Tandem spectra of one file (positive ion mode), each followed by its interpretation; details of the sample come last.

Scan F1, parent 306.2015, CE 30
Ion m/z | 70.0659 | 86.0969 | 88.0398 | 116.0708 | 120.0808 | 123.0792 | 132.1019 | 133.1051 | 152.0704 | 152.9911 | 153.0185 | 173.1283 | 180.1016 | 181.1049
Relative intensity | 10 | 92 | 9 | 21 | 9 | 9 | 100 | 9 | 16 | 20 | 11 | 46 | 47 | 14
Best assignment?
Low-mass fragments fit 132.1019 C6H14NO2+, 120.0808 C8H10N+, 116.0708 C5H10NO2+, 88.0398 C3H6NO2+, 86.0969 C5H12N+, 70.0659 C4H8N+. Formula candidates: C13H28N3O5+ (score 0.40, explains 75%). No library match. Elutes at 259 s.

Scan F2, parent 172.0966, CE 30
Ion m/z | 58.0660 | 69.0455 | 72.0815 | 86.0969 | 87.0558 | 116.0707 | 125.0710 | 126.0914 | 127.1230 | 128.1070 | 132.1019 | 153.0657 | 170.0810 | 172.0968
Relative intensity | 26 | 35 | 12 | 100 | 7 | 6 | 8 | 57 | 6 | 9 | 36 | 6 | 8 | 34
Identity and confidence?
Likely formula C8H13NO3 ([M+H]+, ion C8H14NO3+). Estimated probability 0.82. Elutes at 261 s.
Peaks: 58.0660 C3H8N+ | 72.0815 C4H10N+ | 86.0969 C5H12N+ (loss of C3H2O3) | 116.0707 C5H10NO2+ (loss of C3H4O) | 126.0914 C7H12NO+ (loss of CH2O2) | 128.1070 C7H14NO+ (loss of CO2) | 172.0968 C8H14NO3+ precursor

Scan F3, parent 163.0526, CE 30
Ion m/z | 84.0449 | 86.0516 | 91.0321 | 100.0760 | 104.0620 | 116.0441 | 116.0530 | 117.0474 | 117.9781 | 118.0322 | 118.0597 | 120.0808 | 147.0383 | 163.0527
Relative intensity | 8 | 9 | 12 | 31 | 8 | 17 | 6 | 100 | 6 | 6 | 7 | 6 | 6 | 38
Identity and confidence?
Mass differences fit CH2O2 to 117.0474. Low-mass fragments fit 100.0760 C5H10NO+, 84.0449 C4H6NO+. No confident formula. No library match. Elutes at 262 s.

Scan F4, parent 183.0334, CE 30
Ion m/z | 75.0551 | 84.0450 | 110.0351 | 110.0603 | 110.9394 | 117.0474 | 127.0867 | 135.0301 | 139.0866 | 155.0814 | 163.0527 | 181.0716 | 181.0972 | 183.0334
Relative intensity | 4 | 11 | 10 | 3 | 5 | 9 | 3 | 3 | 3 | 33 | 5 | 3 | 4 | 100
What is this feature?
Low-mass fragments fit 135.0301 C5H3N4O+, 110.0603 C6H8NO+, 110.0351 C4H4N3O+. No confident formula. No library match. The spectrum may be mixed. Elutes at 262 s.

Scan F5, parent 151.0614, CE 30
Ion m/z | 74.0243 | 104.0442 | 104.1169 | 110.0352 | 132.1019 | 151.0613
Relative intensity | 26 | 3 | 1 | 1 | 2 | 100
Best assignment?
Tentatively Methionine, CSCCC(N)C(=O)O (C5H11NO2S, [M+H]+). The selected precursor is its M+1 isotope peak. Estimated probability 0.51. Elutes at 262 s.

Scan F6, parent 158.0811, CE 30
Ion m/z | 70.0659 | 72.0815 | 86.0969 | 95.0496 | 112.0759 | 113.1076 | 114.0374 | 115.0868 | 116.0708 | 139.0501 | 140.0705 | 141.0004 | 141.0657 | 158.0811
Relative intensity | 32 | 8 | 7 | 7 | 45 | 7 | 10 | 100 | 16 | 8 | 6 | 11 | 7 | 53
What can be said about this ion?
Likely formula C7H11NO3 ([M+H]+, ion C7H12NO3+). Elutes at 263 s.

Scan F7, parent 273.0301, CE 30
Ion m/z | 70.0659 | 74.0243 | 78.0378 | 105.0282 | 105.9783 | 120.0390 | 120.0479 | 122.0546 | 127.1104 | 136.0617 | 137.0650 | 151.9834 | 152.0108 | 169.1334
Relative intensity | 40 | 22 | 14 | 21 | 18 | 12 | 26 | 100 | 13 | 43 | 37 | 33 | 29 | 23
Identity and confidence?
Low-mass fragments fit 74.0243 C2H4NO2+, 70.0659 C4H8N+. No confident formula. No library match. Elutes at 263 s.

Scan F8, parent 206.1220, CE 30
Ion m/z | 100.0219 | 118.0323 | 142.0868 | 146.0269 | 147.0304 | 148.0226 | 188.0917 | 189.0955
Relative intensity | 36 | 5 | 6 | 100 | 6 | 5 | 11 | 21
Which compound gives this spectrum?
Mass differences fit NH3 to 189.0955. No confident formula. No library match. Elutes at 265 s.

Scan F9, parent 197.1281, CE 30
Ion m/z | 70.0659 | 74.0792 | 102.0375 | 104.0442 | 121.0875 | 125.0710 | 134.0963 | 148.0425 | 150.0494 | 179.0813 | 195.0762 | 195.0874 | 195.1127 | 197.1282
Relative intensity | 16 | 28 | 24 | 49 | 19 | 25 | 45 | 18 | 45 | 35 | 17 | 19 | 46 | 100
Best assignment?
Tentative composition C10H17N2O2+. Possibly formed in the source. Elutes at 267 s.

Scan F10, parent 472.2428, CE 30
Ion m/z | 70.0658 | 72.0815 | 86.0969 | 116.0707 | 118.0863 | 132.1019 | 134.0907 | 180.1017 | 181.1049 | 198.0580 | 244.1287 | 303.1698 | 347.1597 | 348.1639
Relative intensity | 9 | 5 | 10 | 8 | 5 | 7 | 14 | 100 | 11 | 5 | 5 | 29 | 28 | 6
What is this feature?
Low-mass fragments fit 132.1019 C6H14NO2+, 116.0707 C5H10NO2+, 86.0969 C5H12N+, 72.0815 C4H10N+, 70.0658 C4H8N+. No confident formula. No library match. Elutes at 267 s.

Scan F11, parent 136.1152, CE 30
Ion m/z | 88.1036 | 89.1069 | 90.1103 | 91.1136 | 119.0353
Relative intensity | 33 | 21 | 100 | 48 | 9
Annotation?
Mass differences fit CH2O2 to 90.1103. No confident formula. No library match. The spectrum may be mixed. Elutes at 268 s.

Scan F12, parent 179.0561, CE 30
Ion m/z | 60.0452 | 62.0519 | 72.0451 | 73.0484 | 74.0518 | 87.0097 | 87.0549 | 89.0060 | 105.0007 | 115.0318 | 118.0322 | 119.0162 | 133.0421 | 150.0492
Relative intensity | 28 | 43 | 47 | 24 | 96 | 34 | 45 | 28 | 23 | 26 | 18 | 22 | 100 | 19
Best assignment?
Low-mass fragments fit 87.0549 C3H7N2O+, 72.0451 C3H6NO+. No confident formula. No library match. The spectrum may be mixed. Elutes at 269 s.

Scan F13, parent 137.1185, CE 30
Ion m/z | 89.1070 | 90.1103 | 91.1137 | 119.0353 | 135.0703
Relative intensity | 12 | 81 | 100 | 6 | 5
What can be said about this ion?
Mass differences fit CH2O2 to 91.1137. No confident formula. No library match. The spectrum may be mixed. Elutes at 271 s.

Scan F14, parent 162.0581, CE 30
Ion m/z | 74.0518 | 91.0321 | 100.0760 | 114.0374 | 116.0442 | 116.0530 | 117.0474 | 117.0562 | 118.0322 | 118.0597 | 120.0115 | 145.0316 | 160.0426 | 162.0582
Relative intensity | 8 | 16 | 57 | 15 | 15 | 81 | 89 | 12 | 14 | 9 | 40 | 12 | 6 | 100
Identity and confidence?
Likely formula C6H11NO2S ([M+H]+, ion C6H12NO2S+). Estimated probability 0.92. The spectrum may be mixed. Elutes at 271 s.
Peaks: 100.0760 C5H10NO+ (loss of CH2OS) | 114.0374 C5H8NS+ (loss of CH4O2) | 116.0530 C5H10NS+ (loss of CH2O2) | 118.0322 C4H8NOS+ (loss of C2H4O) | 120.0115 C3H6NO2S+ (loss of C3H6) | 145.0316 C6H9O2S+ (loss of NH3) | 162.0582 C6H12NO2S+ precursor

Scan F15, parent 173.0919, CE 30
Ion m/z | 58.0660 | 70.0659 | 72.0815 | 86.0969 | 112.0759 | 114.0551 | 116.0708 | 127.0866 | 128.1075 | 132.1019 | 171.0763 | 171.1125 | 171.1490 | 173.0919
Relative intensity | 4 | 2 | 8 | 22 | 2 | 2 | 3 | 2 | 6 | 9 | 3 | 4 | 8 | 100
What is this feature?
Likely formula C7H12N2O3 ([M+H]+, ion C7H13N2O3+). Estimated probability 0.78. Elutes at 271 s.
Peaks: 58.0660 C3H8N+ | 70.0659 C4H8N+ | 72.0815 C4H10N+ | 86.0969 C5H12N+ (loss of C2HNO3) | 112.0759 C6H10NO+ (loss of CH3NO2) | 114.0551 C5H8NO2+ (loss of C2H5NO) | 116.0708 C5H10NO2+ (loss of C2H3NO) | 127.0866 C6H11N2O+ (loss of CH2O2) | 173.0919 C7H13N2O3+ precursor

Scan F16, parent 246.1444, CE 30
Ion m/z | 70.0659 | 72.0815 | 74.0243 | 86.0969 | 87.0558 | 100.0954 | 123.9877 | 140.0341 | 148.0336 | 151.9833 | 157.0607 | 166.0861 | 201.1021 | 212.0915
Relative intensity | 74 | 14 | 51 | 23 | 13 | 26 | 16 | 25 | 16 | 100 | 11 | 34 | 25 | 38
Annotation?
Likely formula C10H19N3O4 ([M+H]+, ion C10H20N3O4+). Elutes at 272 s.

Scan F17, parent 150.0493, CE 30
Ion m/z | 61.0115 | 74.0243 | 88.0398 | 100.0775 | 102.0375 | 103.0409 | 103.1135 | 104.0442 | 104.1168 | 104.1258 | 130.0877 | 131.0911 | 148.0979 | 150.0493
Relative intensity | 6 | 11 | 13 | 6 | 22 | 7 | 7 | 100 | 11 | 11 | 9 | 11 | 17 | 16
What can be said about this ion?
Mass differences fit CH2O2 to 104.0442. No confident formula. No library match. Elutes at 272 s.

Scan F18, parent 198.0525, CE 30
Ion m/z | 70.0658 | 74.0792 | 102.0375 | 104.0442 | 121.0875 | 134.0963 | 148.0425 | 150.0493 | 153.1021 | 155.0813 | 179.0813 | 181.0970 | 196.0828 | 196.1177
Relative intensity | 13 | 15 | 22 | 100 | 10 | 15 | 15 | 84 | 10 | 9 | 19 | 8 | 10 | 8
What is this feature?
Tentative composition C10H9NNaO2+. This ion alone may not settle the call. Much of the strong signal is not assigned to this ion. Elutes at 272 s.

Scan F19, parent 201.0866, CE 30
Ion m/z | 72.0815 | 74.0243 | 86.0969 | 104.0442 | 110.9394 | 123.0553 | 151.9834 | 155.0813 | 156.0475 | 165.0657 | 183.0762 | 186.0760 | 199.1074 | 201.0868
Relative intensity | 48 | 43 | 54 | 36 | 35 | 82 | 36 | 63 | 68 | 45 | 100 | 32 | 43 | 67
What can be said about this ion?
Tentative composition C8H13N2O4+. Elutes at 272 s.

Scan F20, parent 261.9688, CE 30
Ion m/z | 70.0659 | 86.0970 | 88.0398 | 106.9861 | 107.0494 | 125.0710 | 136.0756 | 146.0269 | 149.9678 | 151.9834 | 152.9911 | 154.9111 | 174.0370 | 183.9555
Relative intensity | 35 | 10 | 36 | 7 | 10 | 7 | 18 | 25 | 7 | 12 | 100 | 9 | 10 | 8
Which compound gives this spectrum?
No confident formula. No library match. Elutes at 273 s.

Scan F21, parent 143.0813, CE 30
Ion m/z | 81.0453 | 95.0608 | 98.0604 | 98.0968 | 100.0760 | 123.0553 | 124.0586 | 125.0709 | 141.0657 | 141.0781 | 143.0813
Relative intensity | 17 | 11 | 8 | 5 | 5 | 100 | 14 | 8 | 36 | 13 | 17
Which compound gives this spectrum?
Composition C6H11N2O2+; not identified further. Elutes at 273 s.

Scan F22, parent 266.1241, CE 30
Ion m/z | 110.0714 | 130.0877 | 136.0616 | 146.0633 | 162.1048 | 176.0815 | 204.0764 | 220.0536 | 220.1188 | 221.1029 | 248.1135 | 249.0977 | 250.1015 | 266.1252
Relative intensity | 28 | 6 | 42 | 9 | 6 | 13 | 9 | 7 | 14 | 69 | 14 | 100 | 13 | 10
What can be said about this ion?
Tentative composition C11H16N5O3+. Estimated probability 0.65. Elutes at 275 s.
Peaks: 110.0714 C5H8N3+ | 136.0616 C5H6N5+ | 176.0815 C9H10N3O+ (loss of C2H6N2O2) | 204.0764 C10H10N3O2+ (loss of CH6N2O) | 220.1188 C10H14N5O+ (loss of CH2O2) | 221.1029 C10H13N4O2+ (loss of CH3NO) | 249.0977 C11H13N4O3+ (loss of NH3) | 266.1252 C11H16N5O3+ precursor

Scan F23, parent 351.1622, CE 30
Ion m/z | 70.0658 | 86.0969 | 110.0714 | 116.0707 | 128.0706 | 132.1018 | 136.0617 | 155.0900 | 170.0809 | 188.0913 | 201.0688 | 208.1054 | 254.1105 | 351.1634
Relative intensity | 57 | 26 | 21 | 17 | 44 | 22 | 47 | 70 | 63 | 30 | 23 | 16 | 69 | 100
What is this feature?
Low-mass fragments fit 136.0617 C5H6N5+, 132.1018 C6H14NO2+, 128.0706 C6H10NO2+, 116.0707 C5H10NO2+, 110.0714 C5H8N3+, 86.0969 C5H12N+, 70.0658 C4H8N+. Formula candidates: C14H24N4NaO5+ (score 0.13, explains 89%). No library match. Elutes at 275 s.

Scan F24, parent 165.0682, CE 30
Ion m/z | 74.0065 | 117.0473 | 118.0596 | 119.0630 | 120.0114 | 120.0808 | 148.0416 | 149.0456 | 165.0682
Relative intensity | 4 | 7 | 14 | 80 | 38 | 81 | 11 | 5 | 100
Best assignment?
Mass differences fit NH3 to 148.0416, C2H7N to 120.0114, CH2O2 to 119.0630. No confident formula. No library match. Elutes at 275 s.

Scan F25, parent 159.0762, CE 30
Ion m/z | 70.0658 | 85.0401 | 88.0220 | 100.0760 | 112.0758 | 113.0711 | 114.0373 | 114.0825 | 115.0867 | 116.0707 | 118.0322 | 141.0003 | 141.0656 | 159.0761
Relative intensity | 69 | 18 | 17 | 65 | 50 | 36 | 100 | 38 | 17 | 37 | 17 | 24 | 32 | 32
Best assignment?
Likely formula C6H10N2O3 ([M+H]+, ion C6H11N2O3+). Estimated probability 0.86. Elutes at 276 s.
Peaks: 70.0658 C4H8N+ (loss of C2H3NO3) | 85.0401 C3H5N2O+ (loss of C3H6O2) | 100.0760 C5H10NO+ (loss of CHNO2) | 113.0711 C5H9N2O+ (loss of CH2O2) | 116.0707 C5H10NO2+ (loss of HNCO) | 141.0656 C6H9N2O2+ (loss of H2O) | 159.0761 C6H11N2O3+ precursor

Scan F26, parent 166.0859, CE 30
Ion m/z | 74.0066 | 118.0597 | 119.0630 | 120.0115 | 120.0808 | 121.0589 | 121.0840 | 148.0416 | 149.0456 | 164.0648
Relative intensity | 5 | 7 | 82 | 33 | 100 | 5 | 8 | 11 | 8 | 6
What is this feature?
Likely formula C9H11NO2 ([M+H]+, ion C9H12NO2+). The spectrum may be mixed. Elutes at 277 s.

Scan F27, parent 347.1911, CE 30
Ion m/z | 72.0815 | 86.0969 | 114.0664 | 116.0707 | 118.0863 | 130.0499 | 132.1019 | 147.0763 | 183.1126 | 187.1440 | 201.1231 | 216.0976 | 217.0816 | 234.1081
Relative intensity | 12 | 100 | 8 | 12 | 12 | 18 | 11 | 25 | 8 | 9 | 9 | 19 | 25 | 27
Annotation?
[M+H]+ of C14H26N4O6; a weak lead is Ile-Ser-Gln, CCC(C)C(N)C(=O)NC(CO)C(=O)NC(CCC(N)=O)C(=O)O or something close to it. Likely class: Polypeptides. Estimated probability 0.51. Elutes at 277 s.
Peaks: 72.0815 C4H10N+ | 86.0969 C5H12N+ | 114.0664 C4H8N3O+ | 116.0707 C5H10NO2+ | 118.0863 C5H12NO2+ | 130.0499 C5H8NO3+ | 132.1019 C6H14NO2+ | 147.0763 C5H11N2O3+ | 183.1126 C9H15N2O2+ | 187.1440 C9H19N2O2+ | 201.1231 C9H17N2O3+ | 216.0976 C8H14N3O4+ | 217.0816 C8H13N2O5+ | 234.1081 C8H16N3O5+
Possible structures for C14H26N4O6 [M+H]+ (probability): Ile-Ser-Gln, CCC(C)C(N)C(=O)NC(CO)C(=O)NC(CCC(N)=O)C(=O)O, p=0.26 | other, p=0.74

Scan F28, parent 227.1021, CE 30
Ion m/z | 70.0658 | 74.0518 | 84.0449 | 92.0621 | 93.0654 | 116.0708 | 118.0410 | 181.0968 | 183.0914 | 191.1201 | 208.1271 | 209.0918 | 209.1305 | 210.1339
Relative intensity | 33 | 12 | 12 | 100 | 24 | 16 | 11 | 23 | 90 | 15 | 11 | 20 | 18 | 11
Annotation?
Likely formula C10H14N2O4 ([M+H]+, ion C10H15N2O4+). Estimated probability 0.79. The spectrum may be mixed. Elutes at 277 s.
Peaks: 70.0658 C4H8N+ | 84.0449 C4H6NO+ | 92.0621 C7H8+• | 116.0708 C5H10NO2+ | 118.0410 C8H6O+• | 181.0968 C9H13N2O2+ (loss of CH2O2) | 209.0918 C10H13N2O3+ (loss of H2O)

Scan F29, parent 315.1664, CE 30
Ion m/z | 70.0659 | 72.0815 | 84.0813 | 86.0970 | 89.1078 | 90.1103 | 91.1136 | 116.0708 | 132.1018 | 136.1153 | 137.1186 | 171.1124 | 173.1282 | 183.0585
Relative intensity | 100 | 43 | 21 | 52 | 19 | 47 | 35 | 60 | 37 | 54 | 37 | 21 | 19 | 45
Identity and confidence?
Low-mass fragments fit 132.1018 C6H14NO2+, 116.0708 C5H10NO2+, 89.1078 C4H13N2+, 86.0970 C5H12N+, 84.0813 C5H10N+, 72.0815 C4H10N+, 70.0659 C4H8N+. No confident formula. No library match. Elutes at 277 s.

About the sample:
Source: Mus musculus gut microbiota
Mass spectrometer: Thermo Q Exactive Orbitrap
Dose: 4 g/L
Treatment: 13C-inulin
Method: HILIC positive mode
Material: culture medium of fecal microbiota
Time: 24 h
Sample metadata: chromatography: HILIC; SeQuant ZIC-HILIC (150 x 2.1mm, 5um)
Data set: Analysis of metabolites in gut microbioal culture media and microbial cells
